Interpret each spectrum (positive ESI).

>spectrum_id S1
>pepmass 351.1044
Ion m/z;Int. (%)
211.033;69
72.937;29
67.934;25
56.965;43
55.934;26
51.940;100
Composition C15H20NaO8+; not identified further. A better scan would help confirm this. Much of the strong signal is not assigned to this ion.

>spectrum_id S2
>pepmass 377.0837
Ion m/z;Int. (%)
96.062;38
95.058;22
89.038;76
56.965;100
Composition C16H18NaO9+; not identified further. A better scan would help confirm this. Much of the strong signal is not assigned to this ion.

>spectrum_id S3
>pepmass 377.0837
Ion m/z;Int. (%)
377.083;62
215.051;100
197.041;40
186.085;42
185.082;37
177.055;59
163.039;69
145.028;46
[M+Na]+ of C16H18O9; a weak lead is Chlorogenic Acid, O=C(C=Cc1ccc(O)c(O)c1)OC1CC(O)(C(=O)O)CC(O)C1O or something close to it.
Ranked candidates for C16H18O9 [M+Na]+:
0.33 Chlorogenic Acid, O=C(C=Cc1ccc(O)c(O)c1)OC1CC(O)(C(=O)O)CC(O)C1O
0.06 O=C(C=Cc1cc(O)cc(O)c1)OC1CC(O)(C(=O)O)CC(O)C1O
0.06 O=C(C=Cc1ccc(O)c(O)c1)OC1CC(O)C(C(=O)O)C(O)C1O
0.05 O=C(C=Cc1ccc(O)c(O)c1)OC1CC(O)CC(O)(C(=O)O)C1O
0.05 1-Caffeoylquinic acid, O=C(C=Cc1ccc(O)c(O)c1)OC1(C(=O)O)CC(O)C(O)C(O)C1
0.45 other

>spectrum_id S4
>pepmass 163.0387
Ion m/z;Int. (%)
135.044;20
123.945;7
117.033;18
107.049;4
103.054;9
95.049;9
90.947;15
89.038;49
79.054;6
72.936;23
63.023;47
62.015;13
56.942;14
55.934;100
Composition C9H7O3+; not identified further. May be an in-source fragment. Much of the strong signal is not assigned to this ion.

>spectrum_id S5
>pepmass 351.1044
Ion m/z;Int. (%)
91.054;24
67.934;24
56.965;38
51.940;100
Composition C15H20NaO8+; not identified further. A better scan would help confirm this. Much of the strong signal is not assigned to this ion.

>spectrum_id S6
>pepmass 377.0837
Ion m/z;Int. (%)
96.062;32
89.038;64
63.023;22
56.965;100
Composition C16H18NaO9+; not identified further. A better scan would help confirm this. Much of the strong signal is not assigned to this ion.

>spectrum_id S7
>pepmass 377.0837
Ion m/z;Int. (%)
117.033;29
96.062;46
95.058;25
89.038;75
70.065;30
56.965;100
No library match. Formula: undetermined. Low-mass fragments fit 89.038 C7H5+, 70.065 C4H8N+. Possible markers: 70.065 (proline immonium).

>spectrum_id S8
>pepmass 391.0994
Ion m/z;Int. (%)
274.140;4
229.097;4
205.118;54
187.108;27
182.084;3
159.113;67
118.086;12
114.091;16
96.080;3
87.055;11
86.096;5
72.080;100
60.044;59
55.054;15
Composition C17H20NaO9+; not identified further. Another ion of the same compound would help confirm this. Much of the strong signal is not assigned to this ion.

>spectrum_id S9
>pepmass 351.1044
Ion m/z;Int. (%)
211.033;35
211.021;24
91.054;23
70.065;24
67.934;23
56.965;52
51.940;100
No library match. Formula: undetermined. Low-mass fragments fit 91.054 C7H7+, 70.065 C4H8N+. Possible markers: 91.054 (benzyl or tropylium), 70.065 (proline immonium).

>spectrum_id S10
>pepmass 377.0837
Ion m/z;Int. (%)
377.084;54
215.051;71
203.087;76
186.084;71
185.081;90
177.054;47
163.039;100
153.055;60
[M+Na]+ of C16H18O9; best candidate, uncertain: Chlorogenic Acid, O=C(C=Cc1ccc(O)c(O)c1)OC1CC(O)(C(=O)O)CC(O)C1O.
Ranked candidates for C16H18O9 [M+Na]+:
0.52 Chlorogenic Acid, O=C(C=Cc1ccc(O)c(O)c1)OC1CC(O)(C(=O)O)CC(O)C1O
0.16 Cryptochlorogenic acid, O=C(C=Cc1ccc(O)c(O)c1)OC1C(O)CC(O)(C(=O)O)CC1O
0.09 1-Caffeoylquinic acid, O=C(C=Cc1ccc(O)c(O)c1)OC1(C(=O)O)CC(O)C(O)C(O)C1
0.03 O=COC1(O)CC(O)C(OC(=O)C=Cc2ccc(O)c(O)c2)C(O)C1
0.20 other

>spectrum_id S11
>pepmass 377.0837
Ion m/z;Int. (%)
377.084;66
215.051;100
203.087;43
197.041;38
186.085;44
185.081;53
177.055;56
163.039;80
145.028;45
Composition C16H18NaO9+; not identified further.

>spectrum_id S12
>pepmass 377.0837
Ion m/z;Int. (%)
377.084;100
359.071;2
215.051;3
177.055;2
Ion formula probably C16H18NaO9+.

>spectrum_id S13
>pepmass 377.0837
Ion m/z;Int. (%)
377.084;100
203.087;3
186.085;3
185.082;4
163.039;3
Composition C16H18NaO9+; not identified further. A better scan would help confirm this.

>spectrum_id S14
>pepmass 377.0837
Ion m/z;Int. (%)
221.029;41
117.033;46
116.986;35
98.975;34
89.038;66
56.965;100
Composition C16H18NaO9+; not identified further. A better scan would help confirm this. Much of the strong signal is not assigned to this ion.

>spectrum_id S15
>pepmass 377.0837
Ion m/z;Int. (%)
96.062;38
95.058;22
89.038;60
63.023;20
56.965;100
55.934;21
Composition C16H18NaO9+; not identified further. A better scan would help confirm this. Much of the strong signal is not assigned to this ion.

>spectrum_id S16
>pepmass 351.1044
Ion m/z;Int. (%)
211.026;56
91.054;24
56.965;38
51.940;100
Composition C15H20NaO8+; not identified further. A better scan would help confirm this. Much of the strong signal is not assigned to this ion.

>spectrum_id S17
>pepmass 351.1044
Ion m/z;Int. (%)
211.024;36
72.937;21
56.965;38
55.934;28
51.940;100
Composition C15H20NaO8+; not identified further. A better scan would help confirm this. Much of the strong signal is not assigned to this ion.

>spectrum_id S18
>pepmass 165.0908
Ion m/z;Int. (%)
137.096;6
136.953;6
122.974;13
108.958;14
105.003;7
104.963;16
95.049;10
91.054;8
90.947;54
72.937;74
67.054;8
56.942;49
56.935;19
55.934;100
Ion formula probably C10H13O2+. Much of the strong signal is not assigned to this ion.

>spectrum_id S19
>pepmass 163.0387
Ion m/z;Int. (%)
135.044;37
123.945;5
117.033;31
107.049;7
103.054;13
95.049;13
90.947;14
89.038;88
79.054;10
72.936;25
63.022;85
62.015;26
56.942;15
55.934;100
Composition C9H7O3+; not identified further. May be an in-source fragment.

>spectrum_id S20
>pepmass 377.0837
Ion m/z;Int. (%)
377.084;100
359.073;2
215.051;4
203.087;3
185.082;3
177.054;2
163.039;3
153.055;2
[M+Na]+ of C16H18O9; best candidate, uncertain: Chlorogenic Acid, O=C(C=Cc1ccc(O)c(O)c1)OC1CC(O)(C(=O)O)CC(O)C1O.
Ranked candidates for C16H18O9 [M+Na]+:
0.52 Chlorogenic Acid, O=C(C=Cc1ccc(O)c(O)c1)OC1CC(O)(C(=O)O)CC(O)C1O
0.12 Cryptochlorogenic acid, O=C(C=Cc1ccc(O)c(O)c1)OC1C(O)CC(O)(C(=O)O)CC1O
0.08 1-Caffeoylquinic acid, O=C(C=Cc1ccc(O)c(O)c1)OC1(C(=O)O)CC(O)C(O)C(O)C1
0.06 O=C(C=Cc1ccc(O)c(O)c1)OC(=O)C1(O)CC(O)C(O)C(O)C1
0.04 O=C(C=Cc1cc(O)cc(O)c1)OC1CC(O)(C(=O)O)CC(O)C1O
0.18 other

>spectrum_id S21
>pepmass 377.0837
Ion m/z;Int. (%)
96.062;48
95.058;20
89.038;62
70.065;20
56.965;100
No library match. Formula: undetermined. Low-mass fragments fit 89.038 C7H5+, 70.065 C4H8N+. Possible markers: 70.065 (proline immonium).

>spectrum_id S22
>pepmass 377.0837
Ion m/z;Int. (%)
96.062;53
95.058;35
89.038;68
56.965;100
Composition C16H18NaO9+; not identified further. A better scan would help confirm this. Much of the strong signal is not assigned to this ion.

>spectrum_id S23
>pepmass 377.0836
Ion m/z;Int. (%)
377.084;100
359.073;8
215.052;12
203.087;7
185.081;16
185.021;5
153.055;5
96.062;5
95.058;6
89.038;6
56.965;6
[M+Na]+ of C16H18O9; a weak lead is Chlorogenic Acid, O=C(C=Cc1ccc(O)c(O)c1)OC1CC(O)(C(=O)O)CC(O)C1O or something close to it.
Ranked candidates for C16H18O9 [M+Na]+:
0.33 Chlorogenic Acid, O=C(C=Cc1ccc(O)c(O)c1)OC1CC(O)(C(=O)O)CC(O)C1O
0.04 Cryptochlorogenic acid, O=C(C=Cc1ccc(O)c(O)c1)OC1C(O)CC(O)(C(=O)O)CC1O
0.04 O=C(C=Cc1cc(O)cc(O)c1)OC1CC(O)(C(=O)O)CC(O)C1O
0.59 other

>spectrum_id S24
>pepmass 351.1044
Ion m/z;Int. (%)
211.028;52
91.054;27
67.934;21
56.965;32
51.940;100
Composition C15H20NaO8+; not identified further. A better scan would help confirm this. Much of the strong signal is not assigned to this ion.

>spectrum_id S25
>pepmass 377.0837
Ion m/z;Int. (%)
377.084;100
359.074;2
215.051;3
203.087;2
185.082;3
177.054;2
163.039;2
[M+Na]+ of C16H18O9; best candidate, uncertain: Chlorogenic Acid, O=C(C=Cc1ccc(O)c(O)c1)OC1CC(O)(C(=O)O)CC(O)C1O.
Ranked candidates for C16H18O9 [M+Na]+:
0.52 Chlorogenic Acid, O=C(C=Cc1ccc(O)c(O)c1)OC1CC(O)(C(=O)O)CC(O)C1O
0.12 Cryptochlorogenic acid, O=C(C=Cc1ccc(O)c(O)c1)OC1C(O)CC(O)(C(=O)O)CC1O
0.08 1-Caffeoylquinic acid, O=C(C=Cc1ccc(O)c(O)c1)OC1(C(=O)O)CC(O)C(O)C(O)C1
0.06 O=C(C=Cc1ccc(O)c(O)c1)OC(=O)C1(O)CC(O)C(O)C(O)C1
0.04 O=C(C=Cc1cc(O)cc(O)c1)OC1CC(O)(C(=O)O)CC(O)C1O
0.18 other

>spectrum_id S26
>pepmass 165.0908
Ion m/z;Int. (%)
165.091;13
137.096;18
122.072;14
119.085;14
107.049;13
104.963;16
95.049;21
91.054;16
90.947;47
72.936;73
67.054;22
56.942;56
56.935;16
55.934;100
Ion formula probably C10H13O2+. Much of the strong signal is not assigned to this ion.

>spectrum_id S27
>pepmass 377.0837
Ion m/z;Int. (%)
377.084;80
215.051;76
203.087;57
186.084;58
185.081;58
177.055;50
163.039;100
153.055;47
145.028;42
[M+Na]+ of C16H18O9; best candidate, uncertain: Chlorogenic Acid, O=C(C=Cc1ccc(O)c(O)c1)OC1CC(O)(C(=O)O)CC(O)C1O.
Ranked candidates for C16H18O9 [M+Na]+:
0.52 Chlorogenic Acid, O=C(C=Cc1ccc(O)c(O)c1)OC1CC(O)(C(=O)O)CC(O)C1O
0.16 Cryptochlorogenic acid, O=C(C=Cc1ccc(O)c(O)c1)OC1C(O)CC(O)(C(=O)O)CC1O
0.09 1-Caffeoylquinic acid, O=C(C=Cc1ccc(O)c(O)c1)OC1(C(=O)O)CC(O)C(O)C(O)C1
0.03 O=COC1(O)CC(O)C(OC(=O)C=Cc2ccc(O)c(O)c2)C(O)C1
0.20 other

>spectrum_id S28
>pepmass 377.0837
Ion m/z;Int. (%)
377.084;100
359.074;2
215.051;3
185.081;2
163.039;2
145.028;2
[M+Na]+ of C16H18O9; a weak lead is Chlorogenic Acid, O=C(C=Cc1ccc(O)c(O)c1)OC1CC(O)(C(=O)O)CC(O)C1O or something close to it.
Ranked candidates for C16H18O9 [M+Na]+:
0.34 Chlorogenic Acid, O=C(C=Cc1ccc(O)c(O)c1)OC1CC(O)(C(=O)O)CC(O)C1O
0.07 1-Caffeoylquinic acid, O=C(C=Cc1ccc(O)c(O)c1)OC1(C(=O)O)CC(O)C(O)C(O)C1
0.05 Cryptochlorogenic acid, O=C(C=Cc1ccc(O)c(O)c1)OC1C(O)CC(O)(C(=O)O)CC1O
0.04 O=C(C=Cc1cc(O)cc(O)c1)OC1CC(O)(C(=O)O)CC(O)C1O
0.04 O=C(C=Cc1ccc(O)c(O)c1)OC1CC(O)CC(O)(C(=O)O)C1O
0.46 other

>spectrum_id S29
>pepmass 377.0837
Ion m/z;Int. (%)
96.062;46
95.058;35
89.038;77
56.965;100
Composition C16H18NaO9+; not identified further. A better scan would help confirm this. Much of the strong signal is not assigned to this ion.
